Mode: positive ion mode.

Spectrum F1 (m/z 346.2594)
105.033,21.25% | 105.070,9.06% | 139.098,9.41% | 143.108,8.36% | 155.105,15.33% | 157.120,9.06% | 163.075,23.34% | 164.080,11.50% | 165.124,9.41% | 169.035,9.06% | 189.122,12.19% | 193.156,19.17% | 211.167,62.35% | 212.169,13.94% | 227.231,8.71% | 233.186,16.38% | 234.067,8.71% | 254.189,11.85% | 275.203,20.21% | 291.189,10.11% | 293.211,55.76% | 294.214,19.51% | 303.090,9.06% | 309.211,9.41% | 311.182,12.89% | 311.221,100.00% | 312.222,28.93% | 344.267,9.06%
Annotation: Tentative composition C18H36NO5+. (p = 0.60). Elutes at 225 s.
Annotated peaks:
  105.033 = C7H5O+
  105.070 = C8H9+
  143.108 = C8H15O2+
  155.105 = C9H15O2+ (loss of C9H21NO3)
  157.120 = C9H17O2+ (loss of C9H19NO3)
  163.075 = C10H11O2+ (loss of C8H25NO3)
  211.167 = C13H23O2+ (loss of C5H13NO3)
  293.211 = C18H29O3+ (loss of 2 H2O + NH3)
  311.221 = C18H31O4+ (loss of H2O + NH3)

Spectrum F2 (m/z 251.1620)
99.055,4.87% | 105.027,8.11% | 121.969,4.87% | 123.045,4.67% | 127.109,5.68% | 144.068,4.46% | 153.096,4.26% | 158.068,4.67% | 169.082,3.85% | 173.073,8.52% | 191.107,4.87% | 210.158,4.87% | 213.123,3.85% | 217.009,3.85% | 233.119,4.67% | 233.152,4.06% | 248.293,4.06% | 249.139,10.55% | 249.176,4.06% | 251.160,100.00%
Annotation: Tentative composition C15H23O3+. This scan alone may not settle the call. Elutes at 229 s.

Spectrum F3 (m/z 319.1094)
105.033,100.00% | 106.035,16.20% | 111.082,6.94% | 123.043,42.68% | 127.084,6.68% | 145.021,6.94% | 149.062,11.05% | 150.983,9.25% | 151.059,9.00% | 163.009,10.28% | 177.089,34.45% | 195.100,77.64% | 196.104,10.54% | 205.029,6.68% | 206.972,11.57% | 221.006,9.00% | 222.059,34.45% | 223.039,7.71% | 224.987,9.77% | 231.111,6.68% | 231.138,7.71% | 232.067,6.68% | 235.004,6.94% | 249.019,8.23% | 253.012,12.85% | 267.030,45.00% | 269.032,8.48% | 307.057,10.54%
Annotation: Probably not a sample metabolite as such: calcium adduct ion, CaC12H24N2O3Cl+. (p = 0.54). Elutes at 230 s.

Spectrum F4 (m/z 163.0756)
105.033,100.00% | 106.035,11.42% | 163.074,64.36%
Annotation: Tentative composition C10H11O2+. This scan alone may not settle the call. (p = 0.89). Elutes at 233 s.
Annotated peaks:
  105.033 = C7H5O+ (loss of C3H6O)
  163.074 = C10H11O2+ precursor
Possible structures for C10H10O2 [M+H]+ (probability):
  Benzoylacetone, CC(=O)CC(=O)c1ccccc1, p=0.40
  Allyl benzoate, C=CCOC(=O)c1ccccc1, p=0.11
  other, p=0.49

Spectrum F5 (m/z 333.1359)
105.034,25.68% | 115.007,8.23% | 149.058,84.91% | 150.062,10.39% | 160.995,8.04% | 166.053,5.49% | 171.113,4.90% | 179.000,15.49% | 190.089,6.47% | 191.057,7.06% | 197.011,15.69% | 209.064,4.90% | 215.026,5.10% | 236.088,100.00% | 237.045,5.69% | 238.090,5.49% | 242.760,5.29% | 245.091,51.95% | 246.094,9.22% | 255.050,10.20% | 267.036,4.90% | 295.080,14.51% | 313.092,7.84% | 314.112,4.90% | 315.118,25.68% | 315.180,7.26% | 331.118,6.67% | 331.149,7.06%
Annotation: Probably not a sample metabolite as such: calcium adduct ion, CaC17H25O4+. (p = 0.50). Elutes at 233 s.

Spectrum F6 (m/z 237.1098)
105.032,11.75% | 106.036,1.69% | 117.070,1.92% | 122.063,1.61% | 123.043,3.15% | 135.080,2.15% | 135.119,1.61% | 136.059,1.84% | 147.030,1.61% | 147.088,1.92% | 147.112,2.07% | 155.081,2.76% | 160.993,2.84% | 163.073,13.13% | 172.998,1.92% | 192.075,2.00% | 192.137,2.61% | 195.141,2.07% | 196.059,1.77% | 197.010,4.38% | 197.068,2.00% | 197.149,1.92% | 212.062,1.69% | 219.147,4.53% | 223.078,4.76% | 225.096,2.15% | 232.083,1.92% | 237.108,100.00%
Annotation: Tentative composition C13H17O4+. This scan alone may not settle the call. Elutes at 236 s.

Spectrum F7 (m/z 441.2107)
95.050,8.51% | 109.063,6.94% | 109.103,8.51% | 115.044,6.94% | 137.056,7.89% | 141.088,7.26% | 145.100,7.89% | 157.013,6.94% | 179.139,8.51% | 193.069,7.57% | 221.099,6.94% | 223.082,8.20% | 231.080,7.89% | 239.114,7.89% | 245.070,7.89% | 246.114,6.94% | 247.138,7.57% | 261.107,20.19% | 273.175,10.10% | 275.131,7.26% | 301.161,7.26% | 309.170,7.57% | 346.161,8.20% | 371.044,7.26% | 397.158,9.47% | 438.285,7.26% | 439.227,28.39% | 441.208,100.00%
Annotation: Tentative composition C20H34NaO9+. This ion alone may not settle the call. Elutes at 241 s.

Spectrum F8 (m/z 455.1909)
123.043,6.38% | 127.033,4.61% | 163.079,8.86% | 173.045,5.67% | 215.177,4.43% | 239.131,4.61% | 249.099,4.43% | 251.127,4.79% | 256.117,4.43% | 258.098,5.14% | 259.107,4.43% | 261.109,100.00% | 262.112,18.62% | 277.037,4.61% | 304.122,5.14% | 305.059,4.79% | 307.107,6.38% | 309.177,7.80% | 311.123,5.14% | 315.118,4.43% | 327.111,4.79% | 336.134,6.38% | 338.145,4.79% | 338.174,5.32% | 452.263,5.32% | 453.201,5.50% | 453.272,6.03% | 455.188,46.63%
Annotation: Tentatively 1,4,7,14,17,20-hexaoxacyclohexacosane-8,13,21,26-tetrone, O=C1CCCCC(=O)OCCOCCOC(=O)CCCCC(=O)OCCOCCO1 (C20H32O10, [M+Na]+). This ion alone may not settle the call. (p = 0.52). Elutes at 242 s.
Annotated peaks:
  173.045 = C7H9O5+
  261.109 = C13H18NaO4+ (loss of C7H14O6)
  315.118 = C18H19O5+ (loss of C2H13NaO5)
  455.188 = C20H32NaO10+ precursor

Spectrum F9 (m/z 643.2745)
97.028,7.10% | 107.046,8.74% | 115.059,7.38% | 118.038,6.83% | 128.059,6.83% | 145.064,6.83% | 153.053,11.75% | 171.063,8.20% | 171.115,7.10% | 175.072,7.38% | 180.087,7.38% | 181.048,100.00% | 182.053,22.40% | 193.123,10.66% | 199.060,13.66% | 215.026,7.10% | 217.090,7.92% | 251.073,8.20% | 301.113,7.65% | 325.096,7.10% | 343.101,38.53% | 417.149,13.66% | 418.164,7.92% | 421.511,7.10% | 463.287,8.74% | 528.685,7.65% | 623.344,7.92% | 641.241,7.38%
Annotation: C34H43O12+; most likely C34H42O12 as [M+H]+. No structure assigned. This scan alone may not settle the call. (p = 0.89). Elutes at 243 s.
Annotated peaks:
  97.028 = C5H5O2+
  145.064 = C10H9O+
  153.053 = C8H9O3+
  171.063 = C8H11O4+
  171.115 = C13H15+
  175.072 = C11H11O2+
  181.048 = C9H9O4+
  193.123 = C12H17O2+
  199.060 = C9H11O5+
  251.073 = C9H15O8+
  301.113 = C10H21O10+
  343.101 = C15H19O9+
  417.149 = C22H25O8+
  463.287 = C30H39O4+ (loss of C4H4O8)
Possible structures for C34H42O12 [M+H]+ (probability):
  COc1cc(C(=O)OCC2OC(OC(CCCCc3ccc(O)cc3)CCc3ccc(O)cc3)C(O)C(O)C2O)cc(OC)c1O (in silico), p=0.11
  other, p=0.89

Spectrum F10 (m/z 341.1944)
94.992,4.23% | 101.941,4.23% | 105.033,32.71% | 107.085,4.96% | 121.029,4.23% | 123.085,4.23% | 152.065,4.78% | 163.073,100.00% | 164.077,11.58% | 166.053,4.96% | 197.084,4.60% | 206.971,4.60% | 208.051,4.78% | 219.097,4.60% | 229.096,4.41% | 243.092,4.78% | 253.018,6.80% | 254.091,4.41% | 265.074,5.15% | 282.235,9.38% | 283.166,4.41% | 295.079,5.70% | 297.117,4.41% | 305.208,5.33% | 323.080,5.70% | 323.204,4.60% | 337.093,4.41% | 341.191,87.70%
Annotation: C16H30NaO6+; most likely C16H30O6 as [M+Na]+. No structure assigned. Class: Fatty Acyls. This ion alone may not settle the call. (p = 0.89). Elutes at 243 s.
Annotated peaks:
  105.033 = C7H5O+
  107.085 = C8H11+
  121.029 = C7H5O2+
  341.191 = C16H30NaO6+ precursor

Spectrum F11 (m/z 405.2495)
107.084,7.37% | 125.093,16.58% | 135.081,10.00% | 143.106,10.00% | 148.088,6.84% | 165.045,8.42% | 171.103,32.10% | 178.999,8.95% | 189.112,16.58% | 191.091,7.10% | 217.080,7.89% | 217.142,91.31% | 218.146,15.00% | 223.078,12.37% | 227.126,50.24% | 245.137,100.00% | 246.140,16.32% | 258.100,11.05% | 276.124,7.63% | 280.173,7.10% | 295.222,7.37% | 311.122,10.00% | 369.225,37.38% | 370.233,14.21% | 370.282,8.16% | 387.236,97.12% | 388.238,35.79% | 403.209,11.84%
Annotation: Tentative composition C20H37O8+. Elutes at 244 s.
Annotated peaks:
  107.084 = C8H11+
  135.081 = C9H11O+
  143.106 = C8H15O2+
  189.112 = C9H17O4+
  191.091 = C8H15O5+
  217.142 = C11H21O4+ (loss of C9H16O4)
  223.078 = C8H15O7+ (loss of C12H22O)
  227.126 = C12H19O4+ (loss of C8H18O4)
  245.137 = C12H21O5+ (loss of C8H16O3)
  295.222 = C18H31O3+ (loss of C2H6O5)
  369.225 = C20H33O6+ (loss of 2 H2O)
  387.236 = C20H35O7+ (loss of H2O)

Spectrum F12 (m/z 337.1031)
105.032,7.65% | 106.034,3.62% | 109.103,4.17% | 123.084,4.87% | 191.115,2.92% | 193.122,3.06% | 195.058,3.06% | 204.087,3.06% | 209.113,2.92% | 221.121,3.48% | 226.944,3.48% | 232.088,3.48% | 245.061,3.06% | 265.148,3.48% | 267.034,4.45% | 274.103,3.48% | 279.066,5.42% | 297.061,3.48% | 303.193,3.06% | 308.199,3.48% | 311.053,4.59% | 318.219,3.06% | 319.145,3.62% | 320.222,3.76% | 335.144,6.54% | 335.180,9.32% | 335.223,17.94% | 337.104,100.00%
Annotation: Tentative composition C18H18NaO5+. This ion alone may not settle the call. Elutes at 246 s.

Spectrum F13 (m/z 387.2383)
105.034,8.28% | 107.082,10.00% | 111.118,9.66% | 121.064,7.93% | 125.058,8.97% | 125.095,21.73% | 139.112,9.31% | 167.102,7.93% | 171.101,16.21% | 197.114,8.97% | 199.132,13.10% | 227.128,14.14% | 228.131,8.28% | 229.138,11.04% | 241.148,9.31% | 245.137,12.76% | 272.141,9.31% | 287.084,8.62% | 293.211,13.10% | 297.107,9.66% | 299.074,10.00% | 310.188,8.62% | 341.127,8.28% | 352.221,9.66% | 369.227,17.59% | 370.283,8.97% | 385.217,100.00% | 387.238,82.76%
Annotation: Composition C20H35O7+; not identified further. This ion alone may not settle the call. Elutes at 248 s.

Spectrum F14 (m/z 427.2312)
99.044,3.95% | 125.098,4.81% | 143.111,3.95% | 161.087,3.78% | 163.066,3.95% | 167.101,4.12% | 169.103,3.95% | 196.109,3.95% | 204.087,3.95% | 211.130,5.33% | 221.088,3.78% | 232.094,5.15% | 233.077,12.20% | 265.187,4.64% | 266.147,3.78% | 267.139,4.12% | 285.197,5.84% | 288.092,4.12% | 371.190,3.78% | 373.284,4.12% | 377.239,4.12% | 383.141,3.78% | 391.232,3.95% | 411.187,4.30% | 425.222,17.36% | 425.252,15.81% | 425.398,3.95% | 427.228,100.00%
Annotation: Composition C20H36NaO8+; not identified further. This ion alone may not settle the call. Elutes at 248 s.

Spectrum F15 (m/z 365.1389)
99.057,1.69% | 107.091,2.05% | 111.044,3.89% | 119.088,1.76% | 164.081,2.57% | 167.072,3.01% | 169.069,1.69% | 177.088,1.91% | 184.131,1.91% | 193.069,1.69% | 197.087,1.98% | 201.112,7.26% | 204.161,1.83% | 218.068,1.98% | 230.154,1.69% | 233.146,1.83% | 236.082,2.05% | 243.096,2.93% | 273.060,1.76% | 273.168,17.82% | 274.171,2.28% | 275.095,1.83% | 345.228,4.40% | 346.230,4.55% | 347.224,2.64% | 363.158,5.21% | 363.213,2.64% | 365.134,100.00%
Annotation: Tentative composition C20H22NaO5+. This ion alone may not settle the call. Elutes at 248 s.

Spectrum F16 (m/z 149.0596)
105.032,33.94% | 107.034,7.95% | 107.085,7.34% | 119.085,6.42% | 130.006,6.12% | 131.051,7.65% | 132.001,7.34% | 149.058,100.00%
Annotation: Tentatively Cinnamic acid, O=C(O)C=Cc1ccccc1 (C9H8O2, [M+H]+). Elutes at 249 s.

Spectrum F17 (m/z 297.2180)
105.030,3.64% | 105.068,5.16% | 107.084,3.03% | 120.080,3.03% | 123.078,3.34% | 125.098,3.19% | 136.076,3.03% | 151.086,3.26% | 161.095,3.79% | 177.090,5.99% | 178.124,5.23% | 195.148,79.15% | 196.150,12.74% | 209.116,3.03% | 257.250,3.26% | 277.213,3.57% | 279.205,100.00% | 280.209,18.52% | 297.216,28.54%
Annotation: C16H29N2O3+; most likely C16H28N2O3 as [M+H]+. No structure assigned. (p = 0.74). Elutes at 250 s.
Annotated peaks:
  105.068 = C8H9+ (loss of C8H20N2O3)
  195.148 = C11H19N2O+ (loss of C5H10O2)
  279.205 = C16H27N2O2+ (loss of H2O)
  297.216 = C16H29N2O3+ precursor

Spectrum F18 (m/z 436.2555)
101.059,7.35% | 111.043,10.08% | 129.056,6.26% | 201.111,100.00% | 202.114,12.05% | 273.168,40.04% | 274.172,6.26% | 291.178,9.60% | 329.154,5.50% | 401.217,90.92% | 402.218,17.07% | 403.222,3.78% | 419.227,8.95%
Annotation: Tentatively (AA-BD)2 linear, O=C(O)CCCCC(=O)OCCCCOC(=O)CCCCC(=O)OCCCCO (C20H34O9, [M+NH4]+). (p = 0.60). Elutes at 251 s.
Annotated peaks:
  101.059 = C5H9O2+
  111.043 = C6H7O2+
  201.111 = C10H17O4+
  273.168 = C14H25O5+ (loss of C6H13NO4)
  291.178 = C14H27O6+ (loss of C6H11NO3)
  401.217 = C20H33O8+ (loss of H2O + NH3)
  419.227 = C20H35O9+ (loss of NH3)
Possible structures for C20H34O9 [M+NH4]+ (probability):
  (AA-BD)2 linear, O=C(O)CCCCC(=O)OCCCCOC(=O)CCCCC(=O)OCCCCO, p=0.60
  other, p=0.40

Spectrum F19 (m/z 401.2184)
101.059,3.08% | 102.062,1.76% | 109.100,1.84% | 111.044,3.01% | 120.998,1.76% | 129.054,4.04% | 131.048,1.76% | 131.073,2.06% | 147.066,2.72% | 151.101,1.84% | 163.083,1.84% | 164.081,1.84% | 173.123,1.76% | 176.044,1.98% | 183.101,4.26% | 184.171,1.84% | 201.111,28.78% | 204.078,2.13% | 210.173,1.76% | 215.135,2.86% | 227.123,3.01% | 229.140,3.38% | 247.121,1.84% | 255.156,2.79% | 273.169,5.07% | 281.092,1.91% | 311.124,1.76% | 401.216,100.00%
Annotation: Tentative composition C20H33O8+. (p = 0.58). Elutes at 251 s.
Annotated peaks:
  101.059 = C5H9O2+
  109.100 = C8H13+
  111.044 = C6H7O2+
  129.054 = C6H9O3+
  131.048 = C9H7O+
  147.066 = C6H11O4+
  183.101 = C10H15O3+
  201.111 = C10H17O4+
  229.140 = C12H21O4+ (loss of C8H12O4)
  255.156 = C14H23O4+ (loss of C6H10O4)
  273.169 = C14H25O5+ (loss of C6H8O3)
  401.216 = C20H33O8+ precursor

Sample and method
Species: Homo sapiens
Instrument: maXis
Study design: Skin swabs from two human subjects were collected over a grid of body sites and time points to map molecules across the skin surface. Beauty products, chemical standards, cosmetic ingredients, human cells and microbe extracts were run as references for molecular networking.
Material: skin swab
Title: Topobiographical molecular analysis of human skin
